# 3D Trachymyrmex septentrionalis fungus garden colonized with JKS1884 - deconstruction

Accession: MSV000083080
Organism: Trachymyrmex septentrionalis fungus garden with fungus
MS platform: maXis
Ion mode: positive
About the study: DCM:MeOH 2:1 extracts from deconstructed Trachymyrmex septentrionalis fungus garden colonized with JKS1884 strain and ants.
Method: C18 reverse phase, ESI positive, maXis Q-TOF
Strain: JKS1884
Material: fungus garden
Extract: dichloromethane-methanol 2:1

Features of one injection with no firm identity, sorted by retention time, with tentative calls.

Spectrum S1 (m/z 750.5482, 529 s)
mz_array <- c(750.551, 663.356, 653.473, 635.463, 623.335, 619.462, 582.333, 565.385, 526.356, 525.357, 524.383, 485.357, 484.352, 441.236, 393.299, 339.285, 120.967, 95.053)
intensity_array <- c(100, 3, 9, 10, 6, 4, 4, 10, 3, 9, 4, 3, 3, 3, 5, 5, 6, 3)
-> Ion formula C41H77NNaO9+; adduct and structure open. A better scan would help confirm this.

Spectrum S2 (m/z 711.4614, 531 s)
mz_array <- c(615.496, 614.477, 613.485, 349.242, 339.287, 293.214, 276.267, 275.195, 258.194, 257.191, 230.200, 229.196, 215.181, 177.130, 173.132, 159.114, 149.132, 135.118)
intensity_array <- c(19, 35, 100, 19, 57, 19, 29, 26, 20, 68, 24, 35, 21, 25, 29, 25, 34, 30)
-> Mass differences fit H3PO4 to 613.485. Fragments with one fitting formula: 173.132 C13H17+, 149.132 C11H17+.

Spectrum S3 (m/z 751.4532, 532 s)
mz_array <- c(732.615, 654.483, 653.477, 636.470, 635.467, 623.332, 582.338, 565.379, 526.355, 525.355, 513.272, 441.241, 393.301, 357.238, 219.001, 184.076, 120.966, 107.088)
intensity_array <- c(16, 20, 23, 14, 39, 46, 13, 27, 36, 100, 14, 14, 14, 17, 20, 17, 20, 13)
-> Mass differences fit H3PO4 to 653.477.

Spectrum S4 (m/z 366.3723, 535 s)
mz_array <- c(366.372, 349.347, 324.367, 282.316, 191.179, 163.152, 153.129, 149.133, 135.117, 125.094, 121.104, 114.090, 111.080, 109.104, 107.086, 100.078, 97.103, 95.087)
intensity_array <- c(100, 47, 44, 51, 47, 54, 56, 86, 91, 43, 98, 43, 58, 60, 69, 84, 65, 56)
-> Best ion formula, uncertain: C24H48NO+. A better scan would help confirm this. Some main peaks are unassigned, so the spectrum may be mixed.

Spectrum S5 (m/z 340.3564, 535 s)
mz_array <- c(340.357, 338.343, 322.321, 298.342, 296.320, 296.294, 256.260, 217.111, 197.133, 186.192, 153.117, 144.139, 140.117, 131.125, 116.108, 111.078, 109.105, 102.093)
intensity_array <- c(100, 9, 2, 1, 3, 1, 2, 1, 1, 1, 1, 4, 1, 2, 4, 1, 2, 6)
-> Likely formula C22H45NO ([M+H]+, ion C22H46NO+).

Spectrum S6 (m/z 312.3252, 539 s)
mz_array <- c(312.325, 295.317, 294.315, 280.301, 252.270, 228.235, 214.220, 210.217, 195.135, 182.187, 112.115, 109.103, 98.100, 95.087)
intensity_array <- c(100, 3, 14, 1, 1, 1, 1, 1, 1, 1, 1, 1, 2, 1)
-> Likely formula C20H41NO ([M+H]+, ion C20H42NO+).
Fragment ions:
- 252.270 C17H34N+ (loss of C3H8O)
- 294.315 C20H40N+ (loss of H2O)
- 312.325 precursor

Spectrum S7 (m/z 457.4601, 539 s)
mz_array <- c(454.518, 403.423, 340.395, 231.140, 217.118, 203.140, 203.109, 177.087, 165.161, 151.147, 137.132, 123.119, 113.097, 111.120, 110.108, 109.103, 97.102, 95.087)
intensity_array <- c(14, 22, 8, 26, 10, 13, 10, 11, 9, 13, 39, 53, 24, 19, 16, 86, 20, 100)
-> Likely formula C29H60O3 ([M+H]+, ion C29H61O3+). Some main peaks are unassigned, so the spectrum may be mixed.

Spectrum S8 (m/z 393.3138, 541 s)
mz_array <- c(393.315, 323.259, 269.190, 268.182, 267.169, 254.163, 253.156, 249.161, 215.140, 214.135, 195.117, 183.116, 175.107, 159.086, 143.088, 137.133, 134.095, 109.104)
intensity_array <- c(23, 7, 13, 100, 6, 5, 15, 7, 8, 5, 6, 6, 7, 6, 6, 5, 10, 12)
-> Best ion formula, uncertain: C28H41O+. A better scan would help confirm this.
Possible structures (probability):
- 1alpha,25-dihydroxyvitamin D2, C=C1C(=CC=C2CCCC3(C)C2CCC3C(C)C=CC(C)C(C)(C)O)CC(O)CC1O as [M+H-2H2O]+: 16%
- ergosta-7,9(11),22-trien-3beta,5beta,6beta-triol, CC(C)C(C)C=CC(C)C1CCC2C3=CC(O)C4(O)CC(O)CCC4(C)C3=CCC21C as [M+H-2H2O]+: 5%
- C=C(C=CC(C)C1CCC2C3=CC=C4CCCCC4(C)C3CCC21C)C(C)C=O as [M+H]+: 4%
- none of these: 75%
Fragment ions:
- 137.133 C10H17+
- 195.117 C15H15+
- 268.182 C19H24O+•
- 269.190 C19H25O+
- 393.315 precursor

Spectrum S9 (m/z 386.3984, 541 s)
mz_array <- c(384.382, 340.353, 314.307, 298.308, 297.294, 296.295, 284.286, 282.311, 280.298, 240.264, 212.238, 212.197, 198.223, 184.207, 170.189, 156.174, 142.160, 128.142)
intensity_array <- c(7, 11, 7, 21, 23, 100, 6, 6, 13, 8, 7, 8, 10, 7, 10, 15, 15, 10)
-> Best ion formula, uncertain: C24H52NO2+. A better scan would help confirm this. Some main peaks are unassigned, so the spectrum may be mixed.

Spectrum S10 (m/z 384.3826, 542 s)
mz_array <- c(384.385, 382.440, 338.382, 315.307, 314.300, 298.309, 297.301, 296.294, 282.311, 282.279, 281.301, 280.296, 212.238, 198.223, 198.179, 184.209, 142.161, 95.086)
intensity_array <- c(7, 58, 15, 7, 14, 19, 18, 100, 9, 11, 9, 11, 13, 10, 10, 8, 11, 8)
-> Ion formula C24H50NO2+; adduct and structure open. A better scan would help confirm this.

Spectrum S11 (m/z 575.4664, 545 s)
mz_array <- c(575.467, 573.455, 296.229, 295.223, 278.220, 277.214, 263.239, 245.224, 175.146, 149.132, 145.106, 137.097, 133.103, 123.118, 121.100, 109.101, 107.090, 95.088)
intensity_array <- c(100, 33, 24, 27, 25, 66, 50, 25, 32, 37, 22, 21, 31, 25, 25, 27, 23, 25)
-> Best ion formula, uncertain: C36H63O5+.

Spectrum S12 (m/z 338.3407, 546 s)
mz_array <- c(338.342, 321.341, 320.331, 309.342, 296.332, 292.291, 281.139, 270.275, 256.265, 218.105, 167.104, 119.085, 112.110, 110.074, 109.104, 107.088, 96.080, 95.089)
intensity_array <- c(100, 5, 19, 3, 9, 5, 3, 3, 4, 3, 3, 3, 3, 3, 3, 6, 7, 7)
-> Best ion formula, uncertain: C22H44NO+.

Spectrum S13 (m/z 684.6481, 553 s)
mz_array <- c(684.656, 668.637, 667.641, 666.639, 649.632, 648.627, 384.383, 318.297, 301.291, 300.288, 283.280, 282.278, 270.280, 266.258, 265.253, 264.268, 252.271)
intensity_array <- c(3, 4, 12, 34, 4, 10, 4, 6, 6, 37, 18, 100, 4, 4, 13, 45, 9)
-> Ion formula C42H86NO5+; adduct and structure open. A better scan would help confirm this.

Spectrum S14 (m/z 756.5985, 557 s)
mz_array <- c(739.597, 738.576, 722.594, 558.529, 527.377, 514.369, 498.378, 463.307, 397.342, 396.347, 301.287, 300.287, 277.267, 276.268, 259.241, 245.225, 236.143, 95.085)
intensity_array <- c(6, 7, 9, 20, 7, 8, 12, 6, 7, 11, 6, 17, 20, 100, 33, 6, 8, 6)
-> Best ion formula, uncertain: C43H82NO9+.

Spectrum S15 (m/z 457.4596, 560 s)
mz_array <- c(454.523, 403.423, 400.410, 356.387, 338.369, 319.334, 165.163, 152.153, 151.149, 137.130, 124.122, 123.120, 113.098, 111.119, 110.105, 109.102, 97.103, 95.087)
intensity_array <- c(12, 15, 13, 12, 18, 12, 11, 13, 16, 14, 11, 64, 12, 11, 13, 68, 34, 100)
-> Likely formula C29H60O3 ([M+H]+, ion C29H61O3+). Some main peaks are unassigned, so the spectrum may be mixed.
